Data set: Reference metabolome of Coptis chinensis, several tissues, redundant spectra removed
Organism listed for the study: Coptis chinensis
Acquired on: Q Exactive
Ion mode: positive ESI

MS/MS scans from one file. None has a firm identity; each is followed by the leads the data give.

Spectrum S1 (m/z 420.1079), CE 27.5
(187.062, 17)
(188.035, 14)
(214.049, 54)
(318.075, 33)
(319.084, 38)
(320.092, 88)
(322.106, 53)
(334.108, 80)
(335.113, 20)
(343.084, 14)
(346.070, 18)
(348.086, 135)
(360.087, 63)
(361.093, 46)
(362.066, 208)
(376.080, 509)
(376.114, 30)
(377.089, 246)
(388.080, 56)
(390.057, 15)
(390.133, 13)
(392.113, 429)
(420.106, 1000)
Tentative composition C23H18NO7+. (p = 0.84).
Peak formulas, by exact mass: m/z 420.106 precursor; m/z 392.113 C22H18NO6+ (CO lost); m/z 377.089 C21H15NO6+•; m/z 362.066 C20H12NO6+ (C3H6O lost); m/z 360.087 C21H14NO5+ (C2H4O2 lost); m/z 348.086 C20H14NO5+ (C3H4O2 lost); m/z 334.108 C20H16NO4+ (C3H2O3 lost); m/z 320.092 C19H14NO4+ (C4H4O3 lost); m/z 318.075 C19H12NO4+ (C4H6O3 lost); m/z 214.049 C12H8NO3+

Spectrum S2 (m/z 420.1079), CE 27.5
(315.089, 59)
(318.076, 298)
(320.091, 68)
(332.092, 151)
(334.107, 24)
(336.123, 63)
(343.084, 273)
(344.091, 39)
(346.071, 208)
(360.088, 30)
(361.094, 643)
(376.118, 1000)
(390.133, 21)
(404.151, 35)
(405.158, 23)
Losses from the precursor: CO2 to 376.118. Ranked ion formulas (unconfirmed): C23H18NO7+ (score 0.82, explains 87%). Under C23H18NO7+: assigned ions: 376.118 C22H18NO5+, 346.071 C20H12NO5+, 336.123 C20H18NO4+, 332.092 C20H14NO4+, 320.091 C19H14NO4+, 318.076 C19H12NO4+. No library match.

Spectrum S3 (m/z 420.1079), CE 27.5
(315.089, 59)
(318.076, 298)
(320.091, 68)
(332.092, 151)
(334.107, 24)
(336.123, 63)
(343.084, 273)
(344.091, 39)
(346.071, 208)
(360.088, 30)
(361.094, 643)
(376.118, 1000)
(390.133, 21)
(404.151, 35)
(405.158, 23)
Losses from the precursor: CO2 to 376.118. Ranked ion formulas (unconfirmed): C23H18NO7+ (score 0.82, explains 87%). Under C23H18NO7+: fragments: 376.118 C22H18NO5+, 346.071 C20H12NO5+, 336.123 C20H18NO4+, 332.092 C20H14NO4+, 320.091 C19H14NO4+, 318.076 C19H12NO4+. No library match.

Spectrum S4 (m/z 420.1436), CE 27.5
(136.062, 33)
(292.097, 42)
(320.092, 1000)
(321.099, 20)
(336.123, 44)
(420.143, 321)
Tentative composition C24H22NO6+. (p = 0.88).
Peak formulas, by exact mass: m/z 420.143 precursor; m/z 336.123 C20H18NO4+ (C4H4O2 lost); m/z 320.092 C19H14NO4+ (C5H8O2 lost); m/z 292.097 C18H14NO3+ (C6H8O3 lost)

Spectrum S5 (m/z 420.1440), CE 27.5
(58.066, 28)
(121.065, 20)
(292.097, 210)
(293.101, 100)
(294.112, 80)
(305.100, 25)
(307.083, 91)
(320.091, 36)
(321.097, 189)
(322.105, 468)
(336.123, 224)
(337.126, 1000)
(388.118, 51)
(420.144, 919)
Ranked ion formulas (unconfirmed): C16H26N3O8S+ (score 0.12, explains 97%). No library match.

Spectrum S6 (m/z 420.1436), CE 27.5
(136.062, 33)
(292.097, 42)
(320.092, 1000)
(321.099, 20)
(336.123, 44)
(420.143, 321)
Tentative composition C24H22NO6+. (p = 0.88).
Peak formulas, by exact mass: m/z 420.143 precursor; m/z 336.123 C20H18NO4+ (C4H4O2 lost); m/z 320.092 C19H14NO4+ (C5H8O2 lost); m/z 292.097 C18H14NO3+ (C6H8O3 lost)

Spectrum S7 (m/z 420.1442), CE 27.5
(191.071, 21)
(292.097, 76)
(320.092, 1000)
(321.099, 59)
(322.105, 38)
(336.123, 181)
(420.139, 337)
Tentative composition C24H22NO6+. (p = 0.88).
Peak formulas, by exact mass: m/z 336.123 C20H18NO4+ (C4H4O2 lost); m/z 320.092 C19H14NO4+ (C5H8O2 lost); m/z 292.097 C18H14NO3+ (C6H8O3 lost)

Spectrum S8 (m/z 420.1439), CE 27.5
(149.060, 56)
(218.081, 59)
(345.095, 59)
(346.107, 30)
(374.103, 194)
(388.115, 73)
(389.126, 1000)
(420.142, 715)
Losses from the precursor: C2H6O to 374.103. Ranked ion formulas (unconfirmed): C24H22NO6+ (score 0.86, explains 72%). Under C24H22NO6+: fragments: 374.103 C22H16NO5+, 218.081 C12H12NO3+, 149.060 C9H9O2+. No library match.

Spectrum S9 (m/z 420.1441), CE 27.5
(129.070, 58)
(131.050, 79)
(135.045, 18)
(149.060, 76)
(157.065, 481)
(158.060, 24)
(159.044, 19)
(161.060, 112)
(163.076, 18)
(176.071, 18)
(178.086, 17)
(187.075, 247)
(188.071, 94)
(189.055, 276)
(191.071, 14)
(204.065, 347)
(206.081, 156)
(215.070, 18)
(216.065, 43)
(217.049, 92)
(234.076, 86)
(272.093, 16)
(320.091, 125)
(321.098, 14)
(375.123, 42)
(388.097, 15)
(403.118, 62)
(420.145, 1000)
Tentative composition C24H22NO6+. (p = 0.87).
Peak formulas, by exact mass: m/z 420.145 precursor; m/z 403.118 C24H19O6+ (NH3 lost); m/z 375.123 C23H19O5+ (CH3NO lost); m/z 320.091 C19H14NO4+ (C5H8O2 lost); m/z 234.076 C12H12NO4+ (C12H10O2 lost); m/z 217.049 C12H9O4+; m/z 216.065 C12H10NO3+; m/z 206.081 C11H12NO3+; m/z 204.065 C11H10NO3+; m/z 189.055 C11H9O3+; m/z 188.071 C11H10NO2+; m/z 187.075 C12H11O2+; m/z 161.060 C10H9O2+; m/z 158.060 C10H8NO+; m/z 157.065 C11H9O+; m/z 149.060 C9H9O2+; m/z 131.050 C9H7O+; m/z 129.070 C10H9+

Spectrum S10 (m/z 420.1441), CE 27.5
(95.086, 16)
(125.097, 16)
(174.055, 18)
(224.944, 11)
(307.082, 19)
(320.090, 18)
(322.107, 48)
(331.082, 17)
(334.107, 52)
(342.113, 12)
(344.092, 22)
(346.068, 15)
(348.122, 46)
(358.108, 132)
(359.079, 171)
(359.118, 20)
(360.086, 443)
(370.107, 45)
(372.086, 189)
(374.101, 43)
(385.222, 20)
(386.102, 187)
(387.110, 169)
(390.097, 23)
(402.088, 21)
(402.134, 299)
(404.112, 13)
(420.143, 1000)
Tentative composition C24H22NO6+. (p = 0.85).
Peak formulas, by exact mass: m/z 420.143 precursor; m/z 402.134 C24H20NO5+ (H2O lost); m/z 390.097 C22H16NO6+ (C2H6 lost); m/z 387.110 C23H17NO5+•; m/z 386.102 C23H16NO5+ (CH6O lost); m/z 372.086 C22H14NO5+ (C2H8O lost); m/z 370.107 C23H16NO4+ (CH6O2 lost); m/z 360.086 C21H14NO5+ (C3H8O lost); m/z 359.079 C21H13NO5+•; m/z 358.108 C22H16NO4+ (C2H6O2 lost); m/z 348.122 C21H18NO4+ (C3H4O2 lost); m/z 344.092 C21H14NO4+ (C3H8O2 lost); m/z 334.107 C20H16NO4+ (C4H6O2 lost); m/z 322.107 C19H16NO4+ (C5H6O2 lost); m/z 174.055 C10H8NO2+

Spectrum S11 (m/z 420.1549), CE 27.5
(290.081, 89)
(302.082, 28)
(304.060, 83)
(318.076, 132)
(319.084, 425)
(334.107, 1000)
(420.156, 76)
Ranked ion formulas (unconfirmed): C23H22N3O5+ (score 0.72, explains 100%); C21H24F2N3O2S+ (score 0.16, explains 100%). The first would be C23H21N3O5 as [M+H]+. Under C23H22N3O5+: peaks explained: 334.107 C20H16NO4+, 318.076 C19H12NO4+, 304.060 C18H10NO4+, 290.081 C18H12NO3+. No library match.

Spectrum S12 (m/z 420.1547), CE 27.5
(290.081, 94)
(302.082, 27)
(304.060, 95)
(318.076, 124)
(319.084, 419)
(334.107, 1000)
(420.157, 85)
Ranked ion formulas (unconfirmed): C23H22N3O5+ (score 0.58, explains 96%). The first would be C23H21N3O5 as [M+H]+. Under C23H22N3O5+: peaks explained: 334.107 C20H16NO4+, 318.076 C19H12NO4+, 304.060 C18H10NO4+, 290.081 C18H12NO3+. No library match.

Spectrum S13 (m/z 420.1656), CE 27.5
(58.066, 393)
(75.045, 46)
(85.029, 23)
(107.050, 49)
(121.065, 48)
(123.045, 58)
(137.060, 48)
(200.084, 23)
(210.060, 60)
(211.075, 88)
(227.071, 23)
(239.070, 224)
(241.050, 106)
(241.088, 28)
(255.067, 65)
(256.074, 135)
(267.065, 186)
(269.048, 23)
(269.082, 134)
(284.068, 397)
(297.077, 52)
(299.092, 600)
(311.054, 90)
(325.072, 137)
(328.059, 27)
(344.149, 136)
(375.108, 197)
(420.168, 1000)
Tentative composition C21H26NO8+. (p = 0.61).
Peak formulas, by exact mass: m/z 420.168 precursor; m/z 375.108 C19H19O8+ (C2H7N lost); m/z 344.149 C19H22NO5+ (C2H4O3 lost); m/z 325.072 C18H13O6+ (C3H13NO2 lost); m/z 299.092 C17H15O5+ (C4H11NO3 lost); m/z 284.068 C16H12O5+•; m/z 269.082 C16H13O4+ (C5H13NO4 lost); m/z 256.074 C15H12O4+•; m/z 241.050 C14H9O4+ (C7H17NO4 lost); m/z 239.070 C15H11O3+ (C6H15NO5 lost); m/z 211.075 C14H11O2+; m/z 210.060 C6H12NO7+; m/z 137.060 C8H9O2+; m/z 123.045 C7H7O2+; m/z 121.065 C8H9O+; m/z 107.050 C7H7O+; m/z 75.045 C3H7O2+; m/z 58.066 C3H8N+

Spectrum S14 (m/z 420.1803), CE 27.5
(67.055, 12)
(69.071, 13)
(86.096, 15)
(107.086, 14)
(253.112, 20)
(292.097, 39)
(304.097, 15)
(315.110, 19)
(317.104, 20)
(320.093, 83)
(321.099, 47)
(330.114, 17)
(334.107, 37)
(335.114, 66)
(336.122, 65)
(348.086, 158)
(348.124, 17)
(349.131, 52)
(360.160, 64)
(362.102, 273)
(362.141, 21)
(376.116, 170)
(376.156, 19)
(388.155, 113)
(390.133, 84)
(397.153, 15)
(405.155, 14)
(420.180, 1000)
Ion C25H26NO5+, likely [M]+ of C25H26NO5; structure open. (p = 0.75).
Peak formulas, by exact mass: m/z 420.180 precursor; m/z 390.133 C23H20NO5+ (C2H6 lost); m/z 388.155 C24H22NO4+ (CH4O lost); m/z 362.102 C21H16NO5+ (C4H10 lost); m/z 360.160 C23H22NO3+ (C2H4O2 lost); m/z 349.131 C21H19NO4+•; m/z 348.124 C21H18NO4+ (C4H8O lost); m/z 348.086 C20H14NO5+ (C5H12 lost); m/z 336.122 C20H18NO4+ (C5H8O lost); m/z 334.107 C20H16NO4+ (C5H10O lost); m/z 321.099 C19H15NO4+•; m/z 320.093 C19H14NO4+ (C6H12O lost); m/z 304.097 C19H14NO3+ (C6H12O2 lost); m/z 292.097 C18H14NO3+ (C7H12O2 lost); m/z 107.086 C8H11+; m/z 86.096 C5H12N+; m/z 69.071 C5H9+; m/z 67.055 C5H7+

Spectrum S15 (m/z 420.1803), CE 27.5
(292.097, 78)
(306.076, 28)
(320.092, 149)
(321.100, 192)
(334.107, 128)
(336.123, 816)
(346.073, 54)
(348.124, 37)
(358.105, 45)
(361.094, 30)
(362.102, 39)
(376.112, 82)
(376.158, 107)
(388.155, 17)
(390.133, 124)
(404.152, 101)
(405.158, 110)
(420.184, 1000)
Ranked ion formulas (unconfirmed): C25H26NO5+ (score 0.66, explains 73%). The first would be C25H25NO5 as [M+H]+. Under C25H26NO5+: assigned ions: 390.133 C23H20NO5+, 362.102 C21H16NO5+, 348.124 C21H18NO4+, 336.123 C20H18NO4+, 334.107 C20H16NO4+, 320.092 C19H14NO4+, 292.097 C18H14NO3+. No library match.

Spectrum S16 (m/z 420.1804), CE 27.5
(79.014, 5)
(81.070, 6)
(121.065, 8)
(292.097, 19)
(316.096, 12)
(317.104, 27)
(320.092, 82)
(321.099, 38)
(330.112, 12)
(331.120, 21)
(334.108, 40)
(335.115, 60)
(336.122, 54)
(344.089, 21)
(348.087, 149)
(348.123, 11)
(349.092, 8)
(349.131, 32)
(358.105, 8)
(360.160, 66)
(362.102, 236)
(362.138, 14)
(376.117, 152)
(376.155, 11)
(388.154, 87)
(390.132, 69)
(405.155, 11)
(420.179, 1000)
Ion C25H26NO5+, likely [M]+ of C25H26NO5; structure open. (p = 0.76).
Peak formulas, by exact mass: m/z 420.179 precursor; m/z 388.154 C24H22NO4+ (CH4O lost); m/z 376.155 C23H22NO4+ (C2H4O lost); m/z 362.138 C22H20NO4+ (C3H6O lost); m/z 362.102 C21H16NO5+ (C4H10 lost); m/z 360.160 C23H22NO3+ (C2H4O2 lost); m/z 349.131 C21H19NO4+•; m/z 348.123 C21H18NO4+ (C4H8O lost); m/z 348.087 C20H14NO5+ (C5H12 lost); m/z 335.115 C20H17NO4+•; m/z 334.108 C20H16NO4+ (C5H10O lost); m/z 330.112 C21H16NO3+ (C4H10O2 lost); m/z 321.099 C19H15NO4+•; m/z 320.092 C19H14NO4+ (C6H12O lost); m/z 317.104 C20H15NO3+•; m/z 316.096 C20H14NO3+ (C5H12O2 lost); m/z 292.097 C18H14NO3+ (C7H12O2 lost)

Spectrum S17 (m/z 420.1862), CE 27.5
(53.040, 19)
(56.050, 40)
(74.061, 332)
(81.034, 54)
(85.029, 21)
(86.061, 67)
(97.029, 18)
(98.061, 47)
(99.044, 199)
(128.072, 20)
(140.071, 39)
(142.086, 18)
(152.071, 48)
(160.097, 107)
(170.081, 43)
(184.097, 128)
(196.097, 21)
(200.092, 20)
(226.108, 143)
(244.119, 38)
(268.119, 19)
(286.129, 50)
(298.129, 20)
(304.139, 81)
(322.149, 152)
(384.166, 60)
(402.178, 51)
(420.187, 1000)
Tentative composition C18H30NO10+. (p = 0.77).
Peak formulas, by exact mass: m/z 420.187 precursor; m/z 402.178 C18H28NO9+ (H2O lost); m/z 384.166 C18H26NO8+ (2 H2O lost); m/z 322.149 C13H24NO8+ (C5H6O2 lost); m/z 304.139 C13H22NO7+ (C5H8O3 lost); m/z 298.129 C14H20NO6+ (C4H10O4 lost); m/z 286.129 C13H20NO6+ (C5H10O4 lost); m/z 268.119 C13H18NO5+ (C5H12O5 lost); m/z 244.119 C11H18NO5+ (C7H12O5 lost); m/z 226.108 C11H16NO4+ (C7H14O6 lost); m/z 200.092 C9H14NO4+; m/z 196.097 C10H14NO3+; m/z 184.097 C9H14NO3+; m/z 170.081 C8H12NO3+; m/z 160.097 C7H14NO3+; m/z 152.071 C8H10NO2+; m/z 142.086 C7H12NO2+; m/z 140.071 C7H10NO2+; m/z 128.072 C6H10NO2+; m/z 99.044 C5H7O2+; m/z 98.061 C5H8NO+; m/z 97.029 C5H5O2+; m/z 86.061 C4H8NO+; m/z 85.029 C4H5O2+; m/z 81.034 C5H5O+; m/z 74.061 C3H8NO+; m/z 56.050 C3H6N+

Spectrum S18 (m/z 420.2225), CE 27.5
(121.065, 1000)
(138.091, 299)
By mass alone: 138.091 C8H12NO+, 121.065 C8H9O+. Ranked ion formulas (unconfirmed): C19H34NO9+ (score 0.89, explains 93%). The first would be C19H30O9 as [M+NH4]+. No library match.

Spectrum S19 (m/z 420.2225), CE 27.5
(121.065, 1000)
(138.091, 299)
By mass alone: 138.091 C8H12NO+, 121.065 C8H9O+. Ranked ion formulas (unconfirmed): C19H34NO9+ (score 0.89, explains 93%). The first would be C19H30O9 as [M+NH4]+. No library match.
